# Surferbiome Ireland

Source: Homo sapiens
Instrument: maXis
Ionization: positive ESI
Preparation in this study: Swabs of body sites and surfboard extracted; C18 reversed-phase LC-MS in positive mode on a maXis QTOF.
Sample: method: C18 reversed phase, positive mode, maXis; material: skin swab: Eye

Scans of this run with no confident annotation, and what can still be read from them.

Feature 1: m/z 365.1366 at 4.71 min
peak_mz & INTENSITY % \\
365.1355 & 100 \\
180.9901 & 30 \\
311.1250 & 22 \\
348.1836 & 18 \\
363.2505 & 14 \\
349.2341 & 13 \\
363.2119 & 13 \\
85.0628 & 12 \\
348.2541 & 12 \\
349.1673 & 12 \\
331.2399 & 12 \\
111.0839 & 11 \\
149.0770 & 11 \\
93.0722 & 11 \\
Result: Ion formula probably C20H22NaO5+.

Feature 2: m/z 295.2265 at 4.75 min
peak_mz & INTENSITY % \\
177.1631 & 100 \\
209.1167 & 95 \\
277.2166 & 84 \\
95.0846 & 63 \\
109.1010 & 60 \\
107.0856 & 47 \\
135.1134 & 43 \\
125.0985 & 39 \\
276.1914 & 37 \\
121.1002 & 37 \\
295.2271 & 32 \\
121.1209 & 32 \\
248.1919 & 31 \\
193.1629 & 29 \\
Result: Ion formula C18H31O3+; adduct and structure open.

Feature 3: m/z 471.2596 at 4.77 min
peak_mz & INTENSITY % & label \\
245.1386 & 100 & C12H21O5+ \\
227.1279 & 59 & C12H19O4+ \\
453.2469 & 57 & C24H37O8+ loss of H2O \\
469.1465 & 51 &  \\
283.1530 & 29 & C15H23O5+ \\
189.1144 & 23 &  \\
435.2748 & 22 &  \\
261.1086 & 18 &  \\
163.1115 & 17 & C11H15O+ \\
284.1572 & 17 &  \\
454.2549 & 16 & C24H38O8+• \\
145.1000 & 16 &  \\
171.1010 & 15 & C9H15O3+ \\
455.3041 & 13 &  \\
Result: Ion formula probably C24H39O9+. (p = 0.51)

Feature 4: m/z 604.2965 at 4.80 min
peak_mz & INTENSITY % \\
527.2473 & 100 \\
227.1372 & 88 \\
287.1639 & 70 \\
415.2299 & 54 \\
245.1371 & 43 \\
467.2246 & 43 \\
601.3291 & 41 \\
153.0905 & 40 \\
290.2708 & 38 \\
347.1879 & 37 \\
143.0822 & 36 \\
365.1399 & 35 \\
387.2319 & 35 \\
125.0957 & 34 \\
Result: Ion formula probably C28H46NO13+. Another ion of the same compound would help confirm this.

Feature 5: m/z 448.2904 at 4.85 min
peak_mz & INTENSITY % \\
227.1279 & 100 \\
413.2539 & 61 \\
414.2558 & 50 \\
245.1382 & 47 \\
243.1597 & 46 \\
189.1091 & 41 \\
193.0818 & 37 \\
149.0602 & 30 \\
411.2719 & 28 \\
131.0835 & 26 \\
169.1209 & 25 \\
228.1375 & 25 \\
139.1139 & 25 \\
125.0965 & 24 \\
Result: Neutral losses: H2O + NH3 to 413.2539. Small ions: 125.0965 C8H13O+. No confident formula. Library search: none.

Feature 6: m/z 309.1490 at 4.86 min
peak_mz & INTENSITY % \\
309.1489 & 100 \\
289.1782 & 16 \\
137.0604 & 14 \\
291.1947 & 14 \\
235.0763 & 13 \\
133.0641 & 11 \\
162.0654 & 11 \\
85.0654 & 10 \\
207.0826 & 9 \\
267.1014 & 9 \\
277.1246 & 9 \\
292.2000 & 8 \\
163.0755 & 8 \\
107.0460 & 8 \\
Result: Ion formula probably C20H21O3+.

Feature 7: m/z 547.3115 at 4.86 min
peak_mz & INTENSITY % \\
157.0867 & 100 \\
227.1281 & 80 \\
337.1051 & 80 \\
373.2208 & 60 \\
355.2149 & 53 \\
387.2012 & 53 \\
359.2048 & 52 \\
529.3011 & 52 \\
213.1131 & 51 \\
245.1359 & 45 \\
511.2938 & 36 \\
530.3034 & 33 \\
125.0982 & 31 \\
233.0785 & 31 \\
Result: Neutral losses: H2O to 529.3011. Small ions: 157.0867 C8H13O3+. No confident formula. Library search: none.

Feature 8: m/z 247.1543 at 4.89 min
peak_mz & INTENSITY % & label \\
89.0227 & 100 & C3H5O3+ \\
173.0810 & 39 & C8H13O4+ loss of C4H10O \\
145.0862 & 33 & C7H13O3+ \\
191.0915 & 27 & C8H15O5+ loss of C4H8 \\
117.0165 & 24 &  \\
107.0333 & 18 & C3H7O4+ \\
174.0831 & 17 &  \\
247.1516 & 12 & C12H23O5+ (precursor) \\
135.0300 & 7 &  \\
95.0831 & 7 &  \\
155.0926 & 7 &  \\
226.1319 & 7 &  \\
85.0781 & 6 &  \\
174.1100 & 6 &  \\
Result: Likely formula C12H22O5 ([M+H]+, ion C12H23O5+). A better scan would help confirm this. (p = 0.92).
Chance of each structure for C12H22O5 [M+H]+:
dibutyl (s)-malate, CCCCOC(=O)CC(O)C(=O)OCCCC (0.17)
other (0.83)

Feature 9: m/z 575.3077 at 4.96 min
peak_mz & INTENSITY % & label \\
401.2160 & 100 & C20H33O8+ \\
227.1273 & 100 & C12H19O4+ \\
213.1125 & 86 & C11H17O4+ \\
539.2856 & 66 & C28H43O10+ loss of 2 H2O \\
557.2938 & 62 & C28H45O11+ loss of H2O \\
387.1994 & 59 & C19H31O8+ \\
337.1036 & 43 &  \\
383.2053 & 39 & C20H31O7+ \\
157.0840 & 38 &  \\
369.1919 & 28 & C19H29O7+ \\
521.2743 & 28 & C28H41O9+ loss of 3 H2O \\
402.2194 & 23 &  \\
171.1031 & 23 &  \\
365.1909 & 22 &  \\
Result: Ion formula probably C28H47O12+.

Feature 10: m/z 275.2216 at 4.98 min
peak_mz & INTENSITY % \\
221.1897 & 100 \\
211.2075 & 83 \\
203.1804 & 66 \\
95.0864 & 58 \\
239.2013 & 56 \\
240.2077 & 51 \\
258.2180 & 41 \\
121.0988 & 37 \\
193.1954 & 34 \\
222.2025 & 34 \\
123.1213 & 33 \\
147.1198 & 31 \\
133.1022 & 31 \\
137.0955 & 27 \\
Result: Ion formula probably C15H31O4+.

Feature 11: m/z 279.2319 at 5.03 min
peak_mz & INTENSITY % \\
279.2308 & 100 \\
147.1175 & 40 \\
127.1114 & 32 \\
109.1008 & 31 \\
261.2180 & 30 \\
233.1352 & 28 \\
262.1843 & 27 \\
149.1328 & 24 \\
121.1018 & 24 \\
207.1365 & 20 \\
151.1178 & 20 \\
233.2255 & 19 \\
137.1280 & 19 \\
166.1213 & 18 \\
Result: Ion formula C18H31O2+; adduct and structure open.

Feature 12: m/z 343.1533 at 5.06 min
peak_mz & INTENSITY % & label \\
163.0753 & 100 & C10H11O2+ \\
105.0336 & 39 & C7H5O+ \\
95.0870 & 19 &  \\
207.1414 & 10 &  \\
267.1939 & 8 &  \\
177.1289 & 7 &  \\
127.1085 & 7 &  \\
341.1705 & 7 &  \\
139.1105 & 7 &  \\
309.2035 & 7 &  \\
175.0993 & 7 &  \\
195.1367 & 7 & C12H19O2+ \\
273.1830 & 7 &  \\
310.2225 & 7 &  \\
Result: Likely Di(propylene glycol) dibenzoate, CC(COCC(C)OC(=O)c1ccccc1)OC(=O)c1ccccc1 or a close isomer (C20H22O5, [M+H]+). (p = 0.74).
Chance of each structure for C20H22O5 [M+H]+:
Di(propylene glycol) dibenzoate, CC(COCC(C)OC(=O)c1ccccc1)OC(=O)c1ccccc1 (0.43)
2-(2-benzoyloxypropoxy)propyl benzoate, CC(COC(=O)c1ccccc1)OCC(C)OC(=O)c1ccccc1 (0.05)
3-(3-benzoyloxypropoxy)propyl benzoate, O=C(OCCCOCCCOC(=O)c1ccccc1)c1ccccc1 (0.04)
other (0.48)

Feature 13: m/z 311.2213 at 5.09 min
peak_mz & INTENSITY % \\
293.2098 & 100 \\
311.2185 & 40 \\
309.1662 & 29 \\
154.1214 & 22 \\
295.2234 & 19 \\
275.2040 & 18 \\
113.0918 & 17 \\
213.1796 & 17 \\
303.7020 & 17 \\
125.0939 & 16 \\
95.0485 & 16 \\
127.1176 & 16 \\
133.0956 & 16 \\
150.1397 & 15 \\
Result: Ion formula C18H31O4+; adduct and structure open. A better scan would help confirm this. Some main peaks are unassigned, so the spectrum may be mixed.

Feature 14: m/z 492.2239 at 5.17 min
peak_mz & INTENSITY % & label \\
149.0604 & 100 & C9H9O2+ \\
117.0911 & 34 & C6H13O2+ \\
193.0855 & 34 & C11H13O3+ \\
341.1018 & 28 &  \\
105.0329 & 18 & C7H5O+ \\
163.0756 & 16 & C10H11O2+ \\
342.1051 & 14 &  \\
265.1072 & 13 & C14H17O5+ \\
150.0629 & 13 &  \\
149.0229 & 12 & C8H5O3+ \\
97.0648 & 9 & C6H9O+ \\
207.0666 & 7 &  \\
119.0874 & 7 &  \\
227.1225 & 6 &  \\
Result: Likely formula C25H30O9 ([M+NH4]+, ion C25H34NO9+). A better scan would help confirm this. (p = 0.89)

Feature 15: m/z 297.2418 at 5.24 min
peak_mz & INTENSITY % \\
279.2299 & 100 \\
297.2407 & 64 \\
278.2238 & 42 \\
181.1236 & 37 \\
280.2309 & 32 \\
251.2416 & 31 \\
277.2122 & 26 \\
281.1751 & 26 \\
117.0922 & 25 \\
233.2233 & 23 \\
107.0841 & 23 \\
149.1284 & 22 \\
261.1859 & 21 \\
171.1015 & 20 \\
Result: Ion formula C18H33O3+; adduct and structure open. A better scan would help confirm this.

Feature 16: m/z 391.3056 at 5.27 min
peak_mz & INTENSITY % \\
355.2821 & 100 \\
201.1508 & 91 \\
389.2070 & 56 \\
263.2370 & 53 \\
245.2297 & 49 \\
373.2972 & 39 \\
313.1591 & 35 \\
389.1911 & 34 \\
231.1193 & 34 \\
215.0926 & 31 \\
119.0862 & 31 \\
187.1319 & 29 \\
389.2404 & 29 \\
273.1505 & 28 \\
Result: Ion formula probably C21H43O6+. Some main peaks are unassigned, so the spectrum may be mixed.

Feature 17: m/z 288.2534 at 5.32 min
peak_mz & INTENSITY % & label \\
288.2540 & 100 & C16H34NO3+ (precursor) \\
106.0862 & 92 & C4H12NO2+ \\
88.0757 & 24 & C4H10NO+ \\
227.1981 & 11 &  \\
107.0925 & 10 &  \\
270.2432 & 6 & C16H32NO2+ loss of H2O \\
228.2031 & 6 &  \\
149.0774 & 5 &  \\
123.1178 & 5 & C9H15+ \\
198.8085 & 5 &  \\
192.1056 & 4 &  \\
271.1591 & 4 &  \\
115.9488 & 4 &  \\
175.1559 & 4 &  \\
Result: Tentatively Lauryl diethanolamide, CCCCCCCCCCCC(=O)N(CCO)CCO or a related isomer (C16H33NO3, [M+H]+). Likely class: Fatty Acyls. (p = 0.56).
Chance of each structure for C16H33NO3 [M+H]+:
Lauryl diethanolamide, CCCCCCCCCCCC(=O)N(CCO)CCO (0.56)
other (0.44)

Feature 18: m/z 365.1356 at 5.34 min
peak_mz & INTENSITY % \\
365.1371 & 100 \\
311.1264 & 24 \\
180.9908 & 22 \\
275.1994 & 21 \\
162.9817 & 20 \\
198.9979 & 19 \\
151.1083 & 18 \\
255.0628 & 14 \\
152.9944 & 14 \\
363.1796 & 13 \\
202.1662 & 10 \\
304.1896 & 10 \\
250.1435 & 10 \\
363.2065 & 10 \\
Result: Ion formula probably C20H22NaO5+. A better scan would help confirm this.

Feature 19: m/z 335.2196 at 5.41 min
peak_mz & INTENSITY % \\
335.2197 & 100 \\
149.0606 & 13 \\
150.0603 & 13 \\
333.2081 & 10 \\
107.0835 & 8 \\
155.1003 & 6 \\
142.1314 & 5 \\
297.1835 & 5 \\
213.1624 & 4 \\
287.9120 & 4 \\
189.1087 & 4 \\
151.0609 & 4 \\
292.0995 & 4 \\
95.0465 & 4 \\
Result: Ion formula C18H32NaO4+; adduct and structure open. Another ion of the same compound would help confirm this.

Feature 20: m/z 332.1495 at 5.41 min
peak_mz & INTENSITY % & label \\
149.0599 & 100 & C9H9O2+ \\
279.2320 & 13 &  \\
150.0623 & 12 &  \\
277.2150 & 12 &  \\
105.0332 & 6 & C7H5O+ \\
278.2202 & 6 &  \\
296.2328 & 5 &  \\
95.0853 & 5 & C7H11+ \\
147.1155 & 4 &  \\
Result: Ion formula probably C18H22NO5+. (p = 0.81)

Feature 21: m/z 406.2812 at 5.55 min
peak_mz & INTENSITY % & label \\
201.1476 & 100 & C11H21O3+ \\
245.1386 & 92 & C12H21O5+ \\
371.2428 & 85 & C20H35O6+ loss of H2O + NH3 \\
227.1270 & 59 &  \\
202.1493 & 25 &  \\
127.1095 & 24 &  \\
107.0850 & 19 & C8H11+ \\
135.0807 & 19 & C9H11O+ \\
125.0925 & 19 &  \\
246.1460 & 17 &  \\
189.1136 & 16 &  \\
203.1483 & 16 &  \\
171.0992 & 16 &  \\
149.0597 & 15 & C9H9O2+ \\
Result: Ion formula probably C20H40NO7+.

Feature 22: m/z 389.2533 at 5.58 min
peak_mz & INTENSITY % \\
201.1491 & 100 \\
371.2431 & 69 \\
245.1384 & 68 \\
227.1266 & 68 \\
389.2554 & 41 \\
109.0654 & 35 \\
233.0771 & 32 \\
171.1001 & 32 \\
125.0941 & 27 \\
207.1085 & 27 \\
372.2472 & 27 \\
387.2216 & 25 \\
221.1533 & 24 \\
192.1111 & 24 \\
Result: Ion formula C20H37O7+; adduct and structure open. A better scan would help confirm this.

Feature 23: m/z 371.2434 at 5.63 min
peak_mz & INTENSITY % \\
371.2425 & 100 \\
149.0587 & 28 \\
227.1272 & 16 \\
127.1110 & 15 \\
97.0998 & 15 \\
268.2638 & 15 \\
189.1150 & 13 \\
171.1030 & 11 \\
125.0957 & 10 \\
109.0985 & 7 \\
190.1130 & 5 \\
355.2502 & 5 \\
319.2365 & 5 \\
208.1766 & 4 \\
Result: Ion formula probably C20H35O6+.

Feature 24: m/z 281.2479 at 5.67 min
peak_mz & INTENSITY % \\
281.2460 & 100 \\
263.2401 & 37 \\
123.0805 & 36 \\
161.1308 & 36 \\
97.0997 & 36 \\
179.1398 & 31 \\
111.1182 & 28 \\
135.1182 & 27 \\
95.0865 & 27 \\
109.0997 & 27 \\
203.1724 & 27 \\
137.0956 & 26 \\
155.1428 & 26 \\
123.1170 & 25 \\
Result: Ion formula C18H33O2+; adduct and structure open. A better scan would help confirm this.

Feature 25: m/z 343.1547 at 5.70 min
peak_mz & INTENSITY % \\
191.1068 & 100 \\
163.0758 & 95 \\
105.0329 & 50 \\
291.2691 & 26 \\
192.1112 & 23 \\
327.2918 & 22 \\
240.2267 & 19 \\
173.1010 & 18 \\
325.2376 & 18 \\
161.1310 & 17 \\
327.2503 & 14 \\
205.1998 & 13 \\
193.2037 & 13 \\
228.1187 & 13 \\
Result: Likely formula C20H22O5 ([M+H]+, ion C20H23O5+). Some main peaks are unassigned, so the spectrum may be mixed.

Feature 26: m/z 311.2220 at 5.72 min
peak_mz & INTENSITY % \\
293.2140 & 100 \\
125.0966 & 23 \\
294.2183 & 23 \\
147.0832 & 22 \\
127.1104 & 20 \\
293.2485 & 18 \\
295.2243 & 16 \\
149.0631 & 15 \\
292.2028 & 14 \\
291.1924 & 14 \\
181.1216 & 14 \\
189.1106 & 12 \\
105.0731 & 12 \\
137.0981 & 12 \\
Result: Ion formula C18H31O4+; adduct and structure open. A better scan would help confirm this.

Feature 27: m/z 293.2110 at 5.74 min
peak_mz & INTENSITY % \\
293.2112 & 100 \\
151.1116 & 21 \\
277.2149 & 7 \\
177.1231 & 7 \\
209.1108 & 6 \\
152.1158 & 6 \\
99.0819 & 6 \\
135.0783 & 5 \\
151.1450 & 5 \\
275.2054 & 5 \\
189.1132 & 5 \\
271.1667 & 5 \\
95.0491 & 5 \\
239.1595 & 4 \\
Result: Ion formula probably C18H29O3+.

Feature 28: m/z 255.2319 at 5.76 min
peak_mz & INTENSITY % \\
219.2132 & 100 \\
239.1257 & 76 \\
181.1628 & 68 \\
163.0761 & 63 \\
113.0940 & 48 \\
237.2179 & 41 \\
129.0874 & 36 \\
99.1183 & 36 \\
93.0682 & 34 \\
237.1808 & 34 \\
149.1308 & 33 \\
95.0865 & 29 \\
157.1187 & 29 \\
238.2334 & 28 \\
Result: Ion formula C16H31O2+; adduct and structure open. Some main peaks are unassigned, so the spectrum may be mixed.

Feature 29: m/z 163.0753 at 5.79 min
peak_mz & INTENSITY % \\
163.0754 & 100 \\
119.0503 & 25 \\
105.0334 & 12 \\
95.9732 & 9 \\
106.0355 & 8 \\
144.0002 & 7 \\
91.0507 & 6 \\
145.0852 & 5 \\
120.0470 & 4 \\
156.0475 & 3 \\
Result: Likely formula C10H10O2 ([M+H]+, ion C10H11O2+).
